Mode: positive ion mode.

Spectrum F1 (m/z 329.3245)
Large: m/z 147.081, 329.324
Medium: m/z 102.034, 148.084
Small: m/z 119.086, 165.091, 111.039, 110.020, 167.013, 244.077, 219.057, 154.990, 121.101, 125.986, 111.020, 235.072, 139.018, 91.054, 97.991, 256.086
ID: The ion is C20H42NO2+. The selected precursor is its M+1 isotope peak.

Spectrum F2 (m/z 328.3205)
Large: m/z 328.321 [C20H42NO2+ (precursor)]
Medium: m/z 298.310 [C19H40NO+ (CH2O lost)]
Small: m/z 310.310 [C20H40NO+ (H2O lost)]
ID: The ion is C20H42NO2+.

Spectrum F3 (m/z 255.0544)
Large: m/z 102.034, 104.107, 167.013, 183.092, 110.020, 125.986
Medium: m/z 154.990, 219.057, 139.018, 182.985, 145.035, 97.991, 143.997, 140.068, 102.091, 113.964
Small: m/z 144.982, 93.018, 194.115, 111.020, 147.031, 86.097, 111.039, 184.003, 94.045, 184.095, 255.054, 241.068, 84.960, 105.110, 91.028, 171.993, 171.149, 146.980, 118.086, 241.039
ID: Low-mass fragments fit 102.034 C7H4N+.

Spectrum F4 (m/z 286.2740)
Large: m/z 286.274 [C17H36NO2+ (precursor)]
Medium: m/z 256.263 [C16H34NO+ (CH2O lost)], 268.263 [C17H34NO+ (H2O lost)]
Small: m/z 60.045 [C2H6NO+], 240.269 [C16H34N+ (CH2O2 lost)]
ID: C17H36NO2+; most likely C17H35NO2 as [M+H]+. No structure assigned.
Possible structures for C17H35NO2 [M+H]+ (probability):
- 3-dehydro-15-methylhexadecasphinganine, CC(C)CCCCCCCCCCCC(=O)C(N)CO: 0.14
- 2-amino-1-hydroxyheptadecan-3-one, CCCCCCCCCCCCCCC(=O)C(N)CO: 0.04
- none of these: 0.82

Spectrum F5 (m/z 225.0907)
Large: m/z 197.096 [C14H13O+ (CO lost)], 225.091 [C15H13O2+ (precursor)]
Medium: m/z 165.070 [C13H9+ (C2H4O2 lost)], 105.033 [C7H5O+ (C8H8O lost)]
ID: [M+H-H2O]+ of C15H14O3; best candidate, uncertain: methyl 2-hydroxy-2,2-diphenylacetate, COC(=O)C(O)(c1ccccc1)c1ccccc1.
Possible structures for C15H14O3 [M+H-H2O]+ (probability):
- methyl 2-hydroxy-2,2-diphenylacetate, COC(=O)C(O)(c1ccccc1)c1ccccc1: 0.69
- none of these: 0.31

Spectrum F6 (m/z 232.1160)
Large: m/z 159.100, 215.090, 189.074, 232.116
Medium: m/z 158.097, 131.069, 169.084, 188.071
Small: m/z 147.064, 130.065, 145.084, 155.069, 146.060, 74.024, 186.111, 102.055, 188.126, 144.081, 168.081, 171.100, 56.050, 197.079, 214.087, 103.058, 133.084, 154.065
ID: The ion is C13H15N2O2+. The selected precursor is its M+1 isotope peak.

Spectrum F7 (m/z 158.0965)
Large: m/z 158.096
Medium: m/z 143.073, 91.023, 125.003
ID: The ion is C11H12N+. Possibly formed in the source.

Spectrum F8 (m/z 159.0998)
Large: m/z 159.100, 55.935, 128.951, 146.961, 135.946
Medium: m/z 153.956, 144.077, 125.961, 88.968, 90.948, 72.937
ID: Ion formula probably C11H12N+. The selected precursor is its M+1 isotope peak.

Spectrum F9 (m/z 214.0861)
Large: m/z 168.081 [C12H10N+ (CH2O2 lost)], 154.065 [C11H8N+ (C2H4O2 lost)], 214.086 [C13H12NO2+ (precursor)]
ID: The ion is C13H12NO2+. A better scan would help confirm this.

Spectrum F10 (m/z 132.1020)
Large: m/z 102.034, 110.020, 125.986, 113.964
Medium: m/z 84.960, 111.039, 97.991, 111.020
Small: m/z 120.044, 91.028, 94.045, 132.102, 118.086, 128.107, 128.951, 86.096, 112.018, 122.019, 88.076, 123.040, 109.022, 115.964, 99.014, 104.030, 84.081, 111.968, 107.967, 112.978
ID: Ion formula probably C6H14NO2+. Much of the strong signal is not assigned to this ion.

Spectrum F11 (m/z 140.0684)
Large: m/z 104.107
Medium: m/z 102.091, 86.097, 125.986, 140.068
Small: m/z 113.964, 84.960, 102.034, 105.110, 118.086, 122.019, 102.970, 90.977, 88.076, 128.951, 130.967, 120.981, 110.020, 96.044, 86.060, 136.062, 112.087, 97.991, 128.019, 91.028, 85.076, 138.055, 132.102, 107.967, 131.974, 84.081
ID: Not annotated.

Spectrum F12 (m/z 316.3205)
Large: m/z 316.321 [C19H42NO2+ (precursor)], 298.310 [C19H40NO+ (H2O lost)], 60.045 [C2H6NO+]
ID: The ion is C19H42NO2+.

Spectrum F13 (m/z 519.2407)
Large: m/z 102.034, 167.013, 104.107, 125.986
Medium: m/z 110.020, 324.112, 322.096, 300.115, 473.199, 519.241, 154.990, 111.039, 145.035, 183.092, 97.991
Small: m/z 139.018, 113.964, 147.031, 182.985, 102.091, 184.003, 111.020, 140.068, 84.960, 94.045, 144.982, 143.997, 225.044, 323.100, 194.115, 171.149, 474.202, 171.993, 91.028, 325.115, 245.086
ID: Precursor loses C2H6O to 473.199. Low-mass fragments fit 104.107 C5H14NO+, 102.091 C5H12NO+, 102.034 C7H4N+.

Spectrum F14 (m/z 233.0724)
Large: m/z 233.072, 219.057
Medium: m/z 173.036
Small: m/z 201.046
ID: Probably not a sample metabolite as such: calcium adduct ion, CaC11H15NO2+.

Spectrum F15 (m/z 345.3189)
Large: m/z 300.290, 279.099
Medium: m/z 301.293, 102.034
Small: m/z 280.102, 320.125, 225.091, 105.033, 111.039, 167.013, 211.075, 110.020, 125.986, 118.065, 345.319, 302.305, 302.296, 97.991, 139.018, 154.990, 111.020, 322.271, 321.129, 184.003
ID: The ion is C20H42NO3+. The selected precursor is its M+1 isotope peak.

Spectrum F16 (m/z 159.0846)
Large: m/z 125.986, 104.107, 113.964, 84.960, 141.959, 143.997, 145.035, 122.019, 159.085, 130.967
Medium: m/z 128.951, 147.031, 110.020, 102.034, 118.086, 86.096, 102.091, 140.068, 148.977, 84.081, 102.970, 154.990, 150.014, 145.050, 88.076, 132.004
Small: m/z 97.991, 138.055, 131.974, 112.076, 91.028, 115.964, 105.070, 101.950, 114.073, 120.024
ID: Ion formula probably C7H12NO3+. The selected precursor is its M+1 isotope peak.
